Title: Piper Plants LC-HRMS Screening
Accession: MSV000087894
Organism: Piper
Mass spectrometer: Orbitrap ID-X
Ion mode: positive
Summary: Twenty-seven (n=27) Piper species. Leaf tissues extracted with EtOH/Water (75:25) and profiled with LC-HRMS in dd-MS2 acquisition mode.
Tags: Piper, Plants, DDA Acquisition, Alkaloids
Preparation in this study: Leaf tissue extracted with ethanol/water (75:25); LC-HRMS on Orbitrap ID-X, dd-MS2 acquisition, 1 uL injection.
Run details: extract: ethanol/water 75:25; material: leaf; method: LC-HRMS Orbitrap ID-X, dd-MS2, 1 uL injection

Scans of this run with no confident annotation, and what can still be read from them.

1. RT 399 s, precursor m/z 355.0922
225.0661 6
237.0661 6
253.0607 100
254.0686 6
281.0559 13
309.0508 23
Neutral losses: C2H6O to 309.0508. Formula candidates: C18H15N2O6+ (score 0.85, explains 100%). If right, neutral C18H14N2O6, [M+H]+. If C18H15N2O6+: fragments: 309.0508 C16H9N2O5+, 281.0559 C15H9N2O4+, 253.0607 C14H9N2O3+, 237.0661 C14H9N2O2+, 225.0661 C13H9N2O2+. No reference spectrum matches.

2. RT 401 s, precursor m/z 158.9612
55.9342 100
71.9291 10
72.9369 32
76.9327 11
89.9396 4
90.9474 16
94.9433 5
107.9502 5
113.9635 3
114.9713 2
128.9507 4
Likely inorganic or metal-containing ion.

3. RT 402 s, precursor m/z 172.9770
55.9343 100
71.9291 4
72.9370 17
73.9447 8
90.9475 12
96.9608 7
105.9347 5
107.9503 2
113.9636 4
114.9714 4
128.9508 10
Likely inorganic or metal-containing ion.

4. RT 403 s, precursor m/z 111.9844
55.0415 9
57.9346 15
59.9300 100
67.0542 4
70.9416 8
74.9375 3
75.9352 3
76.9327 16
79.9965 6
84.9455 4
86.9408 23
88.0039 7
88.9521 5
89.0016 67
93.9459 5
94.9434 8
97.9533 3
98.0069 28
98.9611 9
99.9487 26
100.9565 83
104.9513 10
Likely inorganic or metal-containing ion.

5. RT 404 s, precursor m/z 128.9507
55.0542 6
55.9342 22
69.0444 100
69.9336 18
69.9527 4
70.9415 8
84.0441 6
Tentative composition C2H3Cl2O2+. This spectrum alone may not be enough to confirm it. Much of the strong signal is not assigned to this ion.

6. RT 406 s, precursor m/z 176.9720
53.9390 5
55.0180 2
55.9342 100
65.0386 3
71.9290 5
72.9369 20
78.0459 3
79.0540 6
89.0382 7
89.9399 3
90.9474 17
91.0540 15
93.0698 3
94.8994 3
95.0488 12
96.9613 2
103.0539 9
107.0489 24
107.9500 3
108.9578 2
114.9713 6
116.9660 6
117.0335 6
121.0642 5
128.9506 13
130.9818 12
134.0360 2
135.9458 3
Likely inorganic or metal-containing ion.

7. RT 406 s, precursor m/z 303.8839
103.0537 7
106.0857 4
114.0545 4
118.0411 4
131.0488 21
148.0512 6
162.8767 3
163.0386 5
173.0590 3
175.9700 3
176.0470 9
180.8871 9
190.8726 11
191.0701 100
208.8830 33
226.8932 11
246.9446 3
Likely inorganic or metal-containing ion. This scan alone may not settle the call.

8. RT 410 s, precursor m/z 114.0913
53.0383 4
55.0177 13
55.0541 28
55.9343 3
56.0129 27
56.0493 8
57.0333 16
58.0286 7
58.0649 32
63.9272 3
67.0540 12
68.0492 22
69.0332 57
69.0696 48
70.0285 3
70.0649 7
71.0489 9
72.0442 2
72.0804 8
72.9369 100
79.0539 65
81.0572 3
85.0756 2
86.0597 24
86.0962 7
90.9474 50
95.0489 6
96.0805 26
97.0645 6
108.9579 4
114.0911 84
C6H12NO+; most likely C6H11NO as [M+H]+. No structure assigned.
Chance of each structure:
- Caprolactam, OC1=NCCCCC1 as [M+H]+ 18%
- 1-imino-4-methylpentan-2-one, CC(C)CC(=O)C=N as [M+H]+ 4%
- Aminocaproic acid, NCCCCCC(=O)O as [M+H-H2O]+ 3%
- none of these 75%
Peak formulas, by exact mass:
- m/z 114.0911 C6H12NO+ (precursor)
- m/z 97.0645 C6H9O+ (NH3 lost)
- m/z 96.0805 C6H10N+ (H2O lost)
- m/z 86.0962 C5H12N+ (CO lost)
- m/z 86.0597 C4H8NO+ (C2H4 lost)
- m/z 79.0539 C6H7+ (H2O + NH3 lost)
- m/z 72.0804 C4H10N+ (C2H2O lost)
- m/z 71.0489 C4H7O+ (C2H5N lost)
- m/z 70.0649 C4H8N+ (C2H4O lost)
- m/z 69.0696 C5H9+ (CH3NO lost)
- m/z 69.0332 C4H5O+ (C2H7N lost)
- m/z 68.0492 C4H6N+ (C2H6O lost)
- m/z 67.0540 C5H7+ (CH5NO lost)
- m/z 58.0649 C3H8N+ (C3H4O lost)
- m/z 58.0286 C2H4NO+ (C4H8 lost)
- m/z 57.0333 C3H5O+ (C3H7N lost)
- m/z 56.0493 C3H6N+ (C3H6O lost)
- m/z 56.0129 C2H2NO+ (C4H10 lost)
- m/z 55.0541 C4H7+ (C2H5NO lost)
- m/z 55.0177 C3H3O+ (C3H9N lost)
- m/z 53.0383 C4H5+ (C2H7NO lost)

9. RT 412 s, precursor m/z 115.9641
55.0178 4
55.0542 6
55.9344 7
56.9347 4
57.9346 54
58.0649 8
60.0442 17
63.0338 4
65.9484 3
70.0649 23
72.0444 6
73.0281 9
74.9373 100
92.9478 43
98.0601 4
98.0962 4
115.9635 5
Likely nickel adduct ion: NiC2H4NO+.

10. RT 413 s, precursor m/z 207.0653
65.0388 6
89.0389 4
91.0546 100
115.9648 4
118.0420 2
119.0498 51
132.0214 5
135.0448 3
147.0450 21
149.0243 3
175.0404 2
The ion is C11H11O4+. This scan alone may not settle the call.
Chance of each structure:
- Sinapic acid, COc1cc(C=CC(=O)O)cc(OC)c1O as [M+H-H2O]+ 30%
- 3-(4-hydroxy-3,5-dimethoxyphenyl)prop-2-ynal, COc1cc(C#CC=O)cc(OC)c1O as [M+H]+ 5%
- none of these 65%
Peak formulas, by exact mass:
- m/z 119.0498 C8H7O+ (C3H4O3 lost)
- m/z 91.0546 C7H7+
- m/z 89.0389 C7H5+
- m/z 65.0388 C5H5+

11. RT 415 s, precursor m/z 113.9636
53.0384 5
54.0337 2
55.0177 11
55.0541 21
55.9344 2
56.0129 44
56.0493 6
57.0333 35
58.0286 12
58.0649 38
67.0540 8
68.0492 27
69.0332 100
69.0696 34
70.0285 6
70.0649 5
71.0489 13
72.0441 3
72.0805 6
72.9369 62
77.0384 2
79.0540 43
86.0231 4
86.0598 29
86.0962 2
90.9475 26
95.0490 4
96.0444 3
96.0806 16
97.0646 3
Likely iron adduct ion: FeC2H4NO+. This scan alone may not settle the call.

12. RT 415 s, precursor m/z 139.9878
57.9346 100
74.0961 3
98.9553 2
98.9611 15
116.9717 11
Likely inorganic or metal-containing ion.

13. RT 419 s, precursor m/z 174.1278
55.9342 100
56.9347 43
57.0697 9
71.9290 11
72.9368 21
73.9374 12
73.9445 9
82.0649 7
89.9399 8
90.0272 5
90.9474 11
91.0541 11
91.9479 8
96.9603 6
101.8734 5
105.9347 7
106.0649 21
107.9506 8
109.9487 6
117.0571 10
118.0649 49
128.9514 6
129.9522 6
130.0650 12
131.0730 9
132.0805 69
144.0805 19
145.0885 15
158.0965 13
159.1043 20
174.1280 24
C12H16N+; most likely C12H15N as [M+H]+. No structure assigned.
Chance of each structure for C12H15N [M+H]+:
- 2,2,4-Trimethyl-1,2-dihydroquinoline, CC1=CC(C)(C)Nc2ccccc21 45%
- 2,2,3-trimethyl-1H-quinoline, CC1=Cc2ccccc2NC1(C)C 6%
- none of these 49%
Peak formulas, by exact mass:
- m/z 174.1280 C12H16N+ (precursor)
- m/z 159.1043 C11H13N+•
- m/z 158.0965 C11H12N+ (CH4 lost)
- m/z 145.0885 C10H11N+•
- m/z 144.0805 C10H10N+ (C2H6 lost)
- m/z 132.0805 C9H10N+ (C3H6 lost)
- m/z 130.0650 C9H8N+ (C3H8 lost)
- m/z 118.0649 C8H8N+ (C4H8 lost)
- m/z 106.0649 C7H8N+ (C5H8 lost)
- m/z 91.0541 C7H7+ (C5H9N lost)
- m/z 82.0649 C5H8N+ (C7H8 lost)
- m/z 57.0697 C4H9+

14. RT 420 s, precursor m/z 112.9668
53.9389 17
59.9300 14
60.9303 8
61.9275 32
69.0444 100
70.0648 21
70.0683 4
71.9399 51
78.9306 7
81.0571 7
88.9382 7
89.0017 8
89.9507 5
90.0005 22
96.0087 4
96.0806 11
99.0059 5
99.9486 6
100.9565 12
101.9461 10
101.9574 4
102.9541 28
Likely inorganic or metal-containing ion.

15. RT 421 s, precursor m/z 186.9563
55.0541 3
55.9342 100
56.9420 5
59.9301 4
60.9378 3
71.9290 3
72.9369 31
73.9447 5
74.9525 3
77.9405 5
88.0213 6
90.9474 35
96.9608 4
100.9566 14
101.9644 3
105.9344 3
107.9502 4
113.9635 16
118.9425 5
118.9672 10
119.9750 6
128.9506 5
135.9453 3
Likely inorganic or metal-containing ion.

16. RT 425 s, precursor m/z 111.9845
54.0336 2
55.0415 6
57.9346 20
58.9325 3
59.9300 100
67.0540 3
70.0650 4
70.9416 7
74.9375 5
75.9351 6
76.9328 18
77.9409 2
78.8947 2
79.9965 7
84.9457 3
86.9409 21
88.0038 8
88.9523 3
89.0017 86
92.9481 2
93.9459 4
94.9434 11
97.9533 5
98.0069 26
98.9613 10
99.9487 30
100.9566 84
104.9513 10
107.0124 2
Likely inorganic or metal-containing ion.
